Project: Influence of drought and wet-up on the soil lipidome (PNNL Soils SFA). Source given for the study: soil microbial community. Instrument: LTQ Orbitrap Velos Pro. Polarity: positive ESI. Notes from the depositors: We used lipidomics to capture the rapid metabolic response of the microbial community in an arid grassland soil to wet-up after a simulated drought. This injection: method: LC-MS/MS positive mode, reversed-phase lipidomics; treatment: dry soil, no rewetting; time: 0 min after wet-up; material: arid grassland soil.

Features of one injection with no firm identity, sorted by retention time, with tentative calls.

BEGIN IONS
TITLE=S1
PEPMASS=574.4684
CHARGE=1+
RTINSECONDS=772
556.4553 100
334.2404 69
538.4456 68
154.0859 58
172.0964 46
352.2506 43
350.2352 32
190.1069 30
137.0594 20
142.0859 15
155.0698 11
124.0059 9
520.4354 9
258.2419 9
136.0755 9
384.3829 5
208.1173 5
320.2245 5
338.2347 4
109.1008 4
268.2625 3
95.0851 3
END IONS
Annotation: Best ion formula, uncertain: C32H64NO7+.
Peak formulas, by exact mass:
- 136.0755 C8H10NO+
- 137.0594 C8H9O2+
- 142.0859 C7H12NO2+
- 154.0859 C8H12NO2+
- 155.0698 C8H11O3+
- 172.0964 C8H14NO3+
- 190.1069 C8H16NO4+
- 208.1173 C8H18NO5+
- 258.2419 C15H32NO2+
- 384.3829 C24H50NO2+
- 520.4354 C32H58NO4+ (3 H2O lost)
- 538.4456 C32H60NO5+ (2 H2O lost)
- 556.4553 C32H62NO6+ (H2O lost)

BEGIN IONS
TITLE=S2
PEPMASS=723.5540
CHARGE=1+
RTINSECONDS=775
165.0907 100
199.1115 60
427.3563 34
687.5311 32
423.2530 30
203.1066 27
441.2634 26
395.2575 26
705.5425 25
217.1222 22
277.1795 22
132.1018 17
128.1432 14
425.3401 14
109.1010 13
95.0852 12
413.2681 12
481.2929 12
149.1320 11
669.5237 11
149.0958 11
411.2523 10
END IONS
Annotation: C46H75O6+; most likely C46H74O6 as [M+H]+. No structure assigned.
Peak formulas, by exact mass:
- 95.0852 C7H11+
- 109.1010 C8H13+
- 149.0958 C10H13O+
- 149.1320 C11H17+
- 165.0907 C10H13O2+
- 199.1115 C14H15O+
- 203.1066 C13H15O2+
- 217.1222 C14H17O2+
- 277.1795 C17H25O3+
- 395.2575 C26H35O3+
- 411.2523 C26H35O4+
- 413.2681 C26H37O4+
- 423.2530 C27H35O4+
- 425.3401 C29H45O2+
- 427.3563 C29H47O2+
- 441.2634 C27H37O5+
- 481.2929 C30H41O5+
- 669.5237 C46H69O3+ (3 H2O lost)
- 687.5311 C46H71O4+ (2 H2O lost)
- 705.5425 C46H73O5+ (H2O lost)

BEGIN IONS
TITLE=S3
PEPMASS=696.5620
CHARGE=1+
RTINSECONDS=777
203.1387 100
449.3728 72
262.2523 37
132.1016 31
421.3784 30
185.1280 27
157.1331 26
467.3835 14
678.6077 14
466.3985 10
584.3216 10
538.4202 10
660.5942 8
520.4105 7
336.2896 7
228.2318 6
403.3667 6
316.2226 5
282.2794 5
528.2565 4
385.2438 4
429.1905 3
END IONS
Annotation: By mass alone: 157.1331 C8H17N2O+, 132.1016 C6H14NO2+. No confident formula. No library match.

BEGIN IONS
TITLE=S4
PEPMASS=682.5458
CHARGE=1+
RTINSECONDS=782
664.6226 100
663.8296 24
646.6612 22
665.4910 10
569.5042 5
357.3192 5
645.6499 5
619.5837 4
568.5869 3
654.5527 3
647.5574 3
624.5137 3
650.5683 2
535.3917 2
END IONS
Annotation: Reads as inorganic or metal-containing ion.

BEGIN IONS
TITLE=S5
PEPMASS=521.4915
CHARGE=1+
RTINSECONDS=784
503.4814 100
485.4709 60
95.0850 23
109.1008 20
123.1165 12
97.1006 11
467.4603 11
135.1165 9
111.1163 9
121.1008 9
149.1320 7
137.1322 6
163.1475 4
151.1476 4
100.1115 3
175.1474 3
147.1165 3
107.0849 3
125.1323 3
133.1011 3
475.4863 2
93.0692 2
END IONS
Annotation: Tentatively the lipid FA 34:2;O (C34H64O3, [M+H]+).
Peak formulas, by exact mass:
- 95.0850 C7H11+
- 97.1006 C7H13+
- 109.1008 C8H13+
- 111.1163 C8H15+
- 121.1008 C9H13+
- 123.1165 C9H15+
- 135.1165 C10H15+
- 137.1322 C10H17+
- 149.1320 C11H17+
- 163.1475 C12H19+
- 467.4603 C34H59+ (3 H2O lost)
- 485.4709 C34H61O+ (2 H2O lost)
- 503.4814 C34H63O2+ (H2O lost)

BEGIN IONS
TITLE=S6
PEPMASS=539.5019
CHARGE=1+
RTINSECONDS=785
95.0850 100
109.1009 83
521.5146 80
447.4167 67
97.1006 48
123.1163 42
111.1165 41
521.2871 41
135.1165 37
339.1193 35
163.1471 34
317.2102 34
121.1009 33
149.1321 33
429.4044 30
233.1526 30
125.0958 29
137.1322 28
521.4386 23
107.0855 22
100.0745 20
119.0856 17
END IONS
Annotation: Best ion formula, uncertain: C34H67O4+.
Peak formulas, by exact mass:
- 95.0850 C7H11+
- 97.1006 C7H13+
- 107.0855 C8H11+
- 109.1009 C8H13+
- 111.1165 C8H15+
- 119.0856 C9H11+
- 121.1009 C9H13+
- 123.1163 C9H15+
- 125.0958 C8H13O+
- 135.1165 C10H15+
- 137.1322 C10H17+
- 149.1321 C11H17+
- 163.1471 C12H19+

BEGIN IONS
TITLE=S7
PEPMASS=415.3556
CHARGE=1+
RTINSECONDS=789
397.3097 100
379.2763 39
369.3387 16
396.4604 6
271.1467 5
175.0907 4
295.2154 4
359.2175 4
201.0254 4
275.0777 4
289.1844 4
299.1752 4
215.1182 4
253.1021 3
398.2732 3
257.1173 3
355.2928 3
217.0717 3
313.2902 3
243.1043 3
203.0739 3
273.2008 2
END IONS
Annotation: Best ion formula, uncertain: C28H47O2+. This scan alone may not settle the call. Much of the strong signal is not assigned to this ion.

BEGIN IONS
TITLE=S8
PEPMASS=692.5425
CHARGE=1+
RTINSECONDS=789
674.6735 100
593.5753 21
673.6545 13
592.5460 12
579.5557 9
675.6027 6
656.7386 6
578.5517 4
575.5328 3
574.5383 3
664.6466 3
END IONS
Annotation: Reads as inorganic or metal-containing ion.

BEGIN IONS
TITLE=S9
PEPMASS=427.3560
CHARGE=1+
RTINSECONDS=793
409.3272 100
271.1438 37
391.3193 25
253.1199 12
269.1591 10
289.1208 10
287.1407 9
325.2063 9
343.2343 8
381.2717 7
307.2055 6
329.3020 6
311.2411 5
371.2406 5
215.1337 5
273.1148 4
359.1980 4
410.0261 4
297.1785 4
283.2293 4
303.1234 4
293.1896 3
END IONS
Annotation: Composition C29H47O2+; not identified further. This scan alone may not settle the call. Much of the strong signal is not assigned to this ion.

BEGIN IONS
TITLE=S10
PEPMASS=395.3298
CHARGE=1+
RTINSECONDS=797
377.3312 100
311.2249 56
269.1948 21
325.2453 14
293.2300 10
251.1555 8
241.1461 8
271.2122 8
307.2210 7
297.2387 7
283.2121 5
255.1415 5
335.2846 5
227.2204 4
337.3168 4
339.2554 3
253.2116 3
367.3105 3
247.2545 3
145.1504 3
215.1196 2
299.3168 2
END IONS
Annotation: Composition C28H43O+; not identified further. This scan alone may not settle the call. Much of the strong signal is not assigned to this ion.

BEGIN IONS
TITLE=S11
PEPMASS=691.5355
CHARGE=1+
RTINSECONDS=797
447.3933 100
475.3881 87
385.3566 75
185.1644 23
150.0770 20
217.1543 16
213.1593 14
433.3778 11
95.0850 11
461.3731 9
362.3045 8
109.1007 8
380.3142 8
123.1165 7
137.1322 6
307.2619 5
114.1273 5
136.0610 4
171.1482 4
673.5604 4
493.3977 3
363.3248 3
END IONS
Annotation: By mass alone: 150.0770 C6H8N5+, 137.1322 C10H17+, 123.1165 C9H15+, 109.1007 C8H13+, 95.0850 C7H11+. Formula candidates: C39H71N4O6+ (score 0.17, explains 89%). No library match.

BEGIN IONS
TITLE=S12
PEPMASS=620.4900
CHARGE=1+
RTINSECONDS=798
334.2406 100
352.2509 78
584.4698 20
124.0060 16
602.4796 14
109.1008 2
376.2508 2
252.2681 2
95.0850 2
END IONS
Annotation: [M+H]+ of C34H69NO6S; a weak lead is Sulfobacin A, CC(C)CCCCCCCCCCCC(O)CC(=O)NC(CS(=O)(=O)O)C(O)CCCCCCCCCCCC(C)C or something close to it. Likely class: Fatty Acyls.
Peak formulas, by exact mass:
- 124.0060 C2H6NO3S+
- 334.2406 C17H36NO3S+
- 352.2509 C17H38NO4S+
- 584.4698 C34H66NO4S+ (2 H2O lost)
- 602.4796 C34H68NO5S+ (H2O lost)
Ranked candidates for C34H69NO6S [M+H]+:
- Sulfobacin A, CC(C)CCCCCCCCCCCC(O)CC(=O)NC(CS(=O)(=O)O)C(O)CCCCCCCCCCCC(C)C (0.53)
- CCCCCCCCCCCCCCCC(O)C(=O)NC(CS(=O)(=O)O)C(O)CCCCCCCCCCCCCC (0.09)
- not listed (0.38)

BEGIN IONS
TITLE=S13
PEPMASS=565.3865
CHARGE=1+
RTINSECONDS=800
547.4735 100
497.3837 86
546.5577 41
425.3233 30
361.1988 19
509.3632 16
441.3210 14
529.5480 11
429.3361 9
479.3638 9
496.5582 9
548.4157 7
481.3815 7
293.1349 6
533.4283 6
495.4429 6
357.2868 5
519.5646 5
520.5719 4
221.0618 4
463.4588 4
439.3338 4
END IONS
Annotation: Composition C36H53O5+; not identified further. This scan alone may not settle the call. Much of the strong signal is not assigned to this ion.

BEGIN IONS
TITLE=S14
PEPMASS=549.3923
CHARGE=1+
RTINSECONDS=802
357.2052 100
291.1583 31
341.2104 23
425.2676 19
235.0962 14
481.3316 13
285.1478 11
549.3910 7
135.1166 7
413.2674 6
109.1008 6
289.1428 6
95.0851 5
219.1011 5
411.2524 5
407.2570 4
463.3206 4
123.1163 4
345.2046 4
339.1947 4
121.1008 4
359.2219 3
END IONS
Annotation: Best ion formula, uncertain: C36H53O4+. Likely class: Prenol lipids.
Peak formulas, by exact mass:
- 95.0851 C7H11+
- 109.1008 C8H13+
- 123.1163 C9H15+
- 135.1166 C10H15+
- 219.1011 C13H15O3+
- 235.0962 C13H15O4+
- 285.1478 C18H21O3+
- 289.1428 C17H21O4+
- 291.1583 C17H23O4+
- 341.2104 C22H29O3+
- 357.2052 C22H29O4+
- 407.2570 C27H35O3+
- 411.2524 C26H35O4+
- 413.2674 C26H37O4+
- 425.2676 C27H37O4+
- 463.3206 C31H43O3+ (C5H10O lost)
- 481.3316 C31H45O4+ (C5H8 lost)
- 549.3910 C36H53O4+ (precursor)

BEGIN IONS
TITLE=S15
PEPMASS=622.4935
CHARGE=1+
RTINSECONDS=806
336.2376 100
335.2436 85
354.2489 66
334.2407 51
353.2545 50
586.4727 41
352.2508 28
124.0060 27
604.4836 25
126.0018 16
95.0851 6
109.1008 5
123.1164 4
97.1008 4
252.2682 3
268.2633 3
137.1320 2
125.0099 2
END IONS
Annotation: Precursor loses H2O to 604.4836, 2 H2O to 586.4727. By mass alone: 109.1008 C8H13+, 95.0851 C7H11+. No confident formula. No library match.

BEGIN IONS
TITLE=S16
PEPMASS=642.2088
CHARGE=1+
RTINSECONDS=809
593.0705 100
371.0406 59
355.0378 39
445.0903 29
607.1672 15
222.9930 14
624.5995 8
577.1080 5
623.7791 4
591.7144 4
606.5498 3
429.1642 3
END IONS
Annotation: Reads as siloxane background ion. This scan alone may not settle the call.

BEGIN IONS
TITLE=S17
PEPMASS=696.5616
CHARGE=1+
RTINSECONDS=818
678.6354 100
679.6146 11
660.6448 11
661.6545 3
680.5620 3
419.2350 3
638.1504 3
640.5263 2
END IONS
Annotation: Reads as inorganic or metal-containing ion.

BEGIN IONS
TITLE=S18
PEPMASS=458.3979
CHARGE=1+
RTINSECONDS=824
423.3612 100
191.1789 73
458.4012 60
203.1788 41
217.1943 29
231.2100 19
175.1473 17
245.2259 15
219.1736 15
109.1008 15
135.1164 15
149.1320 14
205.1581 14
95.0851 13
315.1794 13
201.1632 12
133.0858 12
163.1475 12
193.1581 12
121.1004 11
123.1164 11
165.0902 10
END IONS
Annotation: Precursor loses H2O + NH3 to 423.3612. Formula candidates: C30H52NO2+ (score 0.83, explains 92%). The first would be C30H51NO2 as [M+H]+. Assuming C30H52NO2+: fragments: 423.3612 C30H47O+, 245.2259 C18H29+, 231.2100 C17H27+, 219.1736 C15H23O+, 217.1943 C16H25+, 205.1581 C14H21O+, 203.1788 C15H23+, 201.1632 C15H21+, 193.1581 C13H21O+, 191.1789 C14H23+, 175.1473 C13H19+, 165.0902 C10H13O2+, 163.1475 C12H19+, 149.1320 C11H17+, 135.1164 C10H15+, 123.1164 C9H15+, 121.1004 C9H13+, 109.1008 C8H13+, 95.0851 C7H11+. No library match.

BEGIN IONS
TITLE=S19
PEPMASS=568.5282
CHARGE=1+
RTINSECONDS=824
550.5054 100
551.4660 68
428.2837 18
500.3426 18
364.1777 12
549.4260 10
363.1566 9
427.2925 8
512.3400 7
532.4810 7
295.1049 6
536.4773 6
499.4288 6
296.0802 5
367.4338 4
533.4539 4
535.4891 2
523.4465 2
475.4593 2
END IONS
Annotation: Best ion formula, uncertain: C35H70NO4+. Much of the strong signal is not assigned to this ion.

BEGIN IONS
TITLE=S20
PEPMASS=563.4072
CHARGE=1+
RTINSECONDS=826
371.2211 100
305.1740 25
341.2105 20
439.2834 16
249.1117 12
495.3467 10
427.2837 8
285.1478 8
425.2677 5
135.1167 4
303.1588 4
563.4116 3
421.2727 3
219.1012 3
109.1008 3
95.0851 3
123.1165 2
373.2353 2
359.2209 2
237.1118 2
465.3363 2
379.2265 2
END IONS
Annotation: Precursor loses C5H8 to 495.3467. Formula candidates: C37H55O4+ (score 0.77, explains 100%). Assuming C37H55O4+: fragments: 495.3467 C32H47O4+, 439.2834 C28H39O4+, 427.2837 C27H39O4+, 425.2677 C27H37O4+, 371.2211 C23H31O4+, 341.2105 C22H29O3+, 305.1740 C18H25O4+, 285.1478 C18H21O3+, 249.1117 C14H17O4+. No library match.

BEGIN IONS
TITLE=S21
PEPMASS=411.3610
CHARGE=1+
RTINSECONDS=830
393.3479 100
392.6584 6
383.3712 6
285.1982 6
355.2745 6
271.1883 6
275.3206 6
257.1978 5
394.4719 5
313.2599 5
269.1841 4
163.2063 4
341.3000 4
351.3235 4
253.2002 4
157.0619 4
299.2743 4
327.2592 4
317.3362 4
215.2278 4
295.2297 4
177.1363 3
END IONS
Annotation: Best ion formula, uncertain: C29H47O+. This scan alone may not settle the call.

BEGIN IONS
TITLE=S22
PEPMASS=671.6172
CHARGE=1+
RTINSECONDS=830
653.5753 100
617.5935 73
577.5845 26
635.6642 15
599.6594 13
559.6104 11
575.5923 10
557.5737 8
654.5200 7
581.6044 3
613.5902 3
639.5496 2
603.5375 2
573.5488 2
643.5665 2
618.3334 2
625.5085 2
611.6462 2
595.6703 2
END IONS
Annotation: Reads as inorganic or metal-containing ion.
